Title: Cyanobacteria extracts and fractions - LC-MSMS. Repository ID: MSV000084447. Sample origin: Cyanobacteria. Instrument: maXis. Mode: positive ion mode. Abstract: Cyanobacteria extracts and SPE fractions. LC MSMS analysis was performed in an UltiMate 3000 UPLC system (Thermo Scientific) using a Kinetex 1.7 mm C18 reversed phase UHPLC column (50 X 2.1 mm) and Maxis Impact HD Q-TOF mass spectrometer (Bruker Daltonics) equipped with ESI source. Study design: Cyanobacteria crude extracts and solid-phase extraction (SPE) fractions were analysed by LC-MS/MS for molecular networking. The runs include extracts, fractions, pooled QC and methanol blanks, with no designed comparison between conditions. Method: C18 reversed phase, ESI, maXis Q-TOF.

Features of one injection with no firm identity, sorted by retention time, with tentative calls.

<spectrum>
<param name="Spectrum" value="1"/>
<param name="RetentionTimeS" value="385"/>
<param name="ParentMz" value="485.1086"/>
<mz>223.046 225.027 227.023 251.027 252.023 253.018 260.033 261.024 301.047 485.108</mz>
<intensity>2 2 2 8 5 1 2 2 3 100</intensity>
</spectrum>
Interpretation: Ranked ion formulas (unconfirmed): C19H21N2O13+ 0.09. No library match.

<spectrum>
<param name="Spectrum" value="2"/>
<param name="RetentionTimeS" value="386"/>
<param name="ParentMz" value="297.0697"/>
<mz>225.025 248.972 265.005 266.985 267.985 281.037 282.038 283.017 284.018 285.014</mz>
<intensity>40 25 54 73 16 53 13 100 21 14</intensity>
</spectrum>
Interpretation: Reads as metal adduct ion. Confidence 0.70.

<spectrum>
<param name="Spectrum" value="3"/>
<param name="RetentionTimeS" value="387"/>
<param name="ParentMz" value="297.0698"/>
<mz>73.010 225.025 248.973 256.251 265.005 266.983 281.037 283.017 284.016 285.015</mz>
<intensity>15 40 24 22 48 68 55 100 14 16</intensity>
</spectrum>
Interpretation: Reads as metal adduct ion. Confidence 0.70.

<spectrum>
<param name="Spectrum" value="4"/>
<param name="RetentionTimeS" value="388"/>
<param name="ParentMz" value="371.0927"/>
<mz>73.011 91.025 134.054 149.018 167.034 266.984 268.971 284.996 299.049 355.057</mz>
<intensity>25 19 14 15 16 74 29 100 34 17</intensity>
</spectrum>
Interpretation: Ranked ion formulas (unconfirmed): C15H19N2O7S+ 0.13. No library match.

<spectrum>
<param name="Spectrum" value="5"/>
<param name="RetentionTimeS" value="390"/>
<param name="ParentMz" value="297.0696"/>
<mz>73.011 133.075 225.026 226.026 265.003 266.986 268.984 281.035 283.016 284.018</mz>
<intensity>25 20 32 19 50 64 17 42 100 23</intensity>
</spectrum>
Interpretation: Reads as metal adduct ion. Confidence 0.70.

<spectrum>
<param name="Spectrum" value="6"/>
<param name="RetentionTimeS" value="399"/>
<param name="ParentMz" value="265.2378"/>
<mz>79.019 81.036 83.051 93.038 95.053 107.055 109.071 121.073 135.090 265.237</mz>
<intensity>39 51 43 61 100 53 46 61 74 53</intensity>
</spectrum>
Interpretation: No formula scored well. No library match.

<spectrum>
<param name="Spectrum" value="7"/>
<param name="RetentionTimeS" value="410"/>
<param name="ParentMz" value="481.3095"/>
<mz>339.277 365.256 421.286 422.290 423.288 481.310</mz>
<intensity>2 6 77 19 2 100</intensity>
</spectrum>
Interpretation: Precursor loses C2H4O2 to 421.286. Ranked ion formulas (unconfirmed): C29H41N2O4+ 0.09. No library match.

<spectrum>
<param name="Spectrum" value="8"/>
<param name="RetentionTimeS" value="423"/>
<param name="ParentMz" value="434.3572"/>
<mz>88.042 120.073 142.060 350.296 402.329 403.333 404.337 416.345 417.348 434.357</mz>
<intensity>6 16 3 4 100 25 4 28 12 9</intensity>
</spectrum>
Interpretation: Precursor loses H2O to 416.345, CH4O to 402.329. Ranked ion formulas (unconfirmed): C22H48N3O5+ 0.09. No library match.

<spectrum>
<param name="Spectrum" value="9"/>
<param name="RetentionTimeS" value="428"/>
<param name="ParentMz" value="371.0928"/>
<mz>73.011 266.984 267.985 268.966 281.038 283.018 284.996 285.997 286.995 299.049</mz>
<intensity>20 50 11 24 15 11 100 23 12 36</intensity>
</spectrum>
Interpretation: Ranked ion formulas (unconfirmed): C15H19N2O7S+ 0.14. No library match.

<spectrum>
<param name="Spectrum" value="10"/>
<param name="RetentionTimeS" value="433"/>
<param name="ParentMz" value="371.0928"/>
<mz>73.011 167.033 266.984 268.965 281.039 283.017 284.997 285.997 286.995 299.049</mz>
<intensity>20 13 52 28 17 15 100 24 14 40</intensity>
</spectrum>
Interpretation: Ranked ion formulas (unconfirmed): C15H19N2O7S+ 0.13. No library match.

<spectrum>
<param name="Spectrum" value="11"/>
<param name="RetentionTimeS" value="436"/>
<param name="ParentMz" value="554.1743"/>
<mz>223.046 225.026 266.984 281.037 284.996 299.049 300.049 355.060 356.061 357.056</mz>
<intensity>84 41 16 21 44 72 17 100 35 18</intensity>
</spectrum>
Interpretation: Ranked ion formulas (unconfirmed): C21H32NO16+ 0.47. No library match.

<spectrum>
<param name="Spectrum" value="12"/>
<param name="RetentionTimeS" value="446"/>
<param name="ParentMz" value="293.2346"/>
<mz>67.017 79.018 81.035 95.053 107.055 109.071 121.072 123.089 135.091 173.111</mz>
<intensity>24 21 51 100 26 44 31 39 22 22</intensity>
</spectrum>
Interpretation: By mass alone: 81.035 C5H5O+, 79.018 C5H3O+. No formula scored well. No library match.

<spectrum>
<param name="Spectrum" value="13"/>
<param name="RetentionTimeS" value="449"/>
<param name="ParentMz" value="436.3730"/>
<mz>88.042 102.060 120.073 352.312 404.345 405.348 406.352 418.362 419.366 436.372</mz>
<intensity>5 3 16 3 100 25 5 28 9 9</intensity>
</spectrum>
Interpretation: Precursor loses H2O to 418.362, CH4O to 404.345. No formula scored well. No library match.

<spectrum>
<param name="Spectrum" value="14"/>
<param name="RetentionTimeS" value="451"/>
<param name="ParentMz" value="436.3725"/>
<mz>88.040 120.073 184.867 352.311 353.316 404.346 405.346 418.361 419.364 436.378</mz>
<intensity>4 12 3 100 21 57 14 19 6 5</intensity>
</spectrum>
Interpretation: Precursor loses H2O to 418.361, CH4O to 404.346. No formula scored well. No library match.

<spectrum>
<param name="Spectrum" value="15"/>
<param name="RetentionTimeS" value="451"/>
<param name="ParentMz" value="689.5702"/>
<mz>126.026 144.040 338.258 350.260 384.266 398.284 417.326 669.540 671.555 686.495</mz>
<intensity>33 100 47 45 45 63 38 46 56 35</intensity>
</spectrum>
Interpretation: Precursor loses H2O to 671.555. No formula scored well. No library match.

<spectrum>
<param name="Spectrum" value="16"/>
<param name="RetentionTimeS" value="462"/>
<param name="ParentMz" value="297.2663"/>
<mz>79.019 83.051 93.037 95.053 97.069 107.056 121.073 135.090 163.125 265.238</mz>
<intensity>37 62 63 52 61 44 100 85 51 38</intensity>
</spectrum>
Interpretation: Precursor loses CH4O to 265.238. No formula scored well. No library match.

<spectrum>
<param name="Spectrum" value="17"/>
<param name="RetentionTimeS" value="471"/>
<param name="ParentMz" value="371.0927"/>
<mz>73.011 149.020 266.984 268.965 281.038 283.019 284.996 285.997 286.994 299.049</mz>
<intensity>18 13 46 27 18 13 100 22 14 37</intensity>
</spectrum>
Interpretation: Ranked ion formulas (unconfirmed): C15H19N2O7S+ 0.12. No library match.

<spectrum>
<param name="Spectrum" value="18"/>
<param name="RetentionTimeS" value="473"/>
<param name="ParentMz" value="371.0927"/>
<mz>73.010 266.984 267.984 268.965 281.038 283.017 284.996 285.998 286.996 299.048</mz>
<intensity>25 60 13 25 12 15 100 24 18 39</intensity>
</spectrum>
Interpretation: Ranked ion formulas (unconfirmed): C15H19N2O7S+ 0.12. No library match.

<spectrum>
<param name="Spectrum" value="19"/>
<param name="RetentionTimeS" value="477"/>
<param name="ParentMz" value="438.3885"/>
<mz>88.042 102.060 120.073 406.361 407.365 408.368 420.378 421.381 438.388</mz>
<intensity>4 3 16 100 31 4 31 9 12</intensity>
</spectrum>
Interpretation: Precursor loses H2O to 420.378, CH4O to 406.361. No formula scored well. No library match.

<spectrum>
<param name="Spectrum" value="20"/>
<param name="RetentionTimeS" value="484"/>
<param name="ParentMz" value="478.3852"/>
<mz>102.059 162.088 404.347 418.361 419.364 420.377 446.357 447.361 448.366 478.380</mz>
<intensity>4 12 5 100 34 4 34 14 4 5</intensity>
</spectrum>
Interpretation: Precursor loses CH4O to 446.357, C2H4O2 to 418.361. No formula scored well. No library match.

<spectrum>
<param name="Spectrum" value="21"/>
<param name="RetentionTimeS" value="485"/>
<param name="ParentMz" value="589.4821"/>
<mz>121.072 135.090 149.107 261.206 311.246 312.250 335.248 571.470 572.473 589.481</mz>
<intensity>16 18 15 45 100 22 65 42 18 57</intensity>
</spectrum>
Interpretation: Precursor loses H2O to 571.470. No formula scored well. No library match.

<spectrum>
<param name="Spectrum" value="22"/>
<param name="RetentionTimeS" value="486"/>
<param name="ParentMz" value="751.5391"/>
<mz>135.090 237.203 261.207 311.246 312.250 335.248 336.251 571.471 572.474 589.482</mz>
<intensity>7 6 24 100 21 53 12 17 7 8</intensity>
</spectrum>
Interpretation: Precursor loses C6H12O6 to 571.471. Ranked ion formulas (unconfirmed): C44H71N4O6+ 0.11. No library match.

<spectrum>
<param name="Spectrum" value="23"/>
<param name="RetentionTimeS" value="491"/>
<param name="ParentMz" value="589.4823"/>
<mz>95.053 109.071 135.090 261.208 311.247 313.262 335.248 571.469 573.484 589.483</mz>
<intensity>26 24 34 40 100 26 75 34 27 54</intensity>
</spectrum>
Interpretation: Precursor loses H2O to 571.469. No formula scored well. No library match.

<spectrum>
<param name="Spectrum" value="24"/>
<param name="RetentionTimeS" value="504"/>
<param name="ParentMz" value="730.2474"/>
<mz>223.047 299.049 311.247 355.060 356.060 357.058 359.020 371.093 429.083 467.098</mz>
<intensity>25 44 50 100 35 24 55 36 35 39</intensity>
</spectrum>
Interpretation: Ranked ion formulas (unconfirmed): C28H44NO21+ 0.09. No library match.

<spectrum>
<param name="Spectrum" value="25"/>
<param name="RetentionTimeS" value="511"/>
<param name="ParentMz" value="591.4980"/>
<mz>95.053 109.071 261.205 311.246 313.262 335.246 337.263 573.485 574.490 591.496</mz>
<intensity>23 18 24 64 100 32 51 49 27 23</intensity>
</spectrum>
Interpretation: Precursor loses H2O to 573.485. No formula scored well. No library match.

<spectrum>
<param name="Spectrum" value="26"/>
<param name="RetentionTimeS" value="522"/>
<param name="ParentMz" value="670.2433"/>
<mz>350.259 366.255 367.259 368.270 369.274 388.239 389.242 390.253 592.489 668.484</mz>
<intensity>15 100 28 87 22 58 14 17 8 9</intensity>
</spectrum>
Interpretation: No formula scored well. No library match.

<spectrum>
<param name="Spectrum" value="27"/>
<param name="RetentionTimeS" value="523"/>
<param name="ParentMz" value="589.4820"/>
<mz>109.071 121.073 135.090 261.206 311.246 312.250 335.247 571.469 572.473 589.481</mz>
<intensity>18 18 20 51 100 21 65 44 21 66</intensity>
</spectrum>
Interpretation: Precursor loses H2O to 571.469. No formula scored well. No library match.

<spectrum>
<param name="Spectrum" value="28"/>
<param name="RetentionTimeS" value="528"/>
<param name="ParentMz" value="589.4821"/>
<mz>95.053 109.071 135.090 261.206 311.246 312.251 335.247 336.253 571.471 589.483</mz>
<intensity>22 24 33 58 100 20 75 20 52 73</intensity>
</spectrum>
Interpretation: Precursor loses H2O to 571.471. No formula scored well. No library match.

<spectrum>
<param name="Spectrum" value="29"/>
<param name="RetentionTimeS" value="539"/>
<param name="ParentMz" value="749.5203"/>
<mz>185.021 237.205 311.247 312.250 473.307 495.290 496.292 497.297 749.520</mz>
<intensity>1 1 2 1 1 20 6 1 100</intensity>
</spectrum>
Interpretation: No formula scored well. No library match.

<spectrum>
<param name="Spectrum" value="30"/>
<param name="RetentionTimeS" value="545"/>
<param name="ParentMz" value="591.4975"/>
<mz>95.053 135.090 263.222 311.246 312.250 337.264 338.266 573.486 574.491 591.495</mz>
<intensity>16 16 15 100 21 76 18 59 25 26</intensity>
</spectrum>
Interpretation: Precursor loses H2O to 573.486. No formula scored well. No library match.

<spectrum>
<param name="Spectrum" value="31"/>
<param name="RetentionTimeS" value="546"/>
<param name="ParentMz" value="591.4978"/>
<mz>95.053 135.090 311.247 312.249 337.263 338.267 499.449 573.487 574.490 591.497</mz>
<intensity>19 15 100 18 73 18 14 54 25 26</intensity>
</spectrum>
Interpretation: Precursor loses H2O to 573.487. No formula scored well. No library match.

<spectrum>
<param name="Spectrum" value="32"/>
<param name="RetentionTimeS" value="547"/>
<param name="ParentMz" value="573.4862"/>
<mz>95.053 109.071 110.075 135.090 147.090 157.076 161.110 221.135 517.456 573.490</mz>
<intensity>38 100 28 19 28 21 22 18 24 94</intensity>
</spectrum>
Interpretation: No formula scored well. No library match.

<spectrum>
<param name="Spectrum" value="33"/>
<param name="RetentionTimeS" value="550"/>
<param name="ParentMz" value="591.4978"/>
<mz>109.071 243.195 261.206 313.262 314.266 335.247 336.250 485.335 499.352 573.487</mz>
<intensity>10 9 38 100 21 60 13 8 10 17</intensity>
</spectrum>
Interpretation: Precursor loses H2O to 573.487. No formula scored well. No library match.

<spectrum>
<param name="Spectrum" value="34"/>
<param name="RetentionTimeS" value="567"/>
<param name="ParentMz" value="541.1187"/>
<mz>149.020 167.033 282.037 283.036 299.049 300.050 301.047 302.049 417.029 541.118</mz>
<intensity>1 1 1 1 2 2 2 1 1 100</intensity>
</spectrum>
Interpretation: Ranked ion formulas (unconfirmed): C17H26N4O14P+ 0.13. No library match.
